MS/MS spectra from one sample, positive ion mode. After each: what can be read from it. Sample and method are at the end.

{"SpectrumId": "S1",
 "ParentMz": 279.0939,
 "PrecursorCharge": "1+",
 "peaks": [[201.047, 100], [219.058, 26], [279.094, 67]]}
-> Likely Triphenylphosphine oxide, O=P(c1ccccc1)(c1ccccc1)c1ccccc1 (C18H15OP, [M+H]+). Estimated probability 0.76. Retention time: 21.7 min.
Candidates for C18H15OP [M+H]+, with the chance of each: Triphenylphosphine oxide, O=P(c1ccccc1)(c1ccccc1)c1ccccc1 0.76 | not listed 0.24
Peak assignments: 201.047: C12H10OP+ (C6H6 lost) | 279.094: precursor

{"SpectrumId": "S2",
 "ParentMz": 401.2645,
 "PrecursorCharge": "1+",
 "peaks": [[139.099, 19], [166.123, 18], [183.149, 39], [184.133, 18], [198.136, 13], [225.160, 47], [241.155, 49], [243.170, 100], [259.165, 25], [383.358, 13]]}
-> Ion C20H37N2O6+, likely [M+H]+ of C20H36N2O6; structure open. Estimated probability 0.76. Retention time: 21.6 min.
Peak assignments: 166.123: C10H16NO+ | 183.149: C10H19N2O+ | 184.133: C10H18NO2+ | 225.160: C12H21N2O2+ (C8H16O4 lost) | 241.155: C12H21N2O3+ (C8H16O3 lost) | 243.170: C12H23N2O3+ (C8H14O3 lost) | 259.165: C12H23N2O4+ (C8H14O2 lost)

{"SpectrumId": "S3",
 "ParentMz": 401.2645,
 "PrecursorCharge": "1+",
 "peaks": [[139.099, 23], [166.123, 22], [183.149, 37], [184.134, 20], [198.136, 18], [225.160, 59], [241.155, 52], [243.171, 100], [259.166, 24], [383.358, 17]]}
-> Ion C20H37N2O6+, likely [M+H]+ of C20H36N2O6; structure open. Estimated probability 0.75. Retention time: 22.1 min.
Peak assignments: 166.123: C10H16NO+ | 183.149: C10H19N2O+ | 184.134: C10H18NO2+ | 225.160: C12H21N2O2+ (C8H16O4 lost) | 241.155: C12H21N2O3+ (C8H16O3 lost) | 243.171: C12H23N2O3+ (C8H14O3 lost) | 259.166: C12H23N2O4+ (C8H14O2 lost)

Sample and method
Source: Actinomycetes
Study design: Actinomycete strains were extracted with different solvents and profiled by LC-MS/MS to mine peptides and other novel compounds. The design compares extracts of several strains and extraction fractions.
Extract: dichloromethane/methanol
Dataset: T ISH SEVEN STRAIN MODELLING
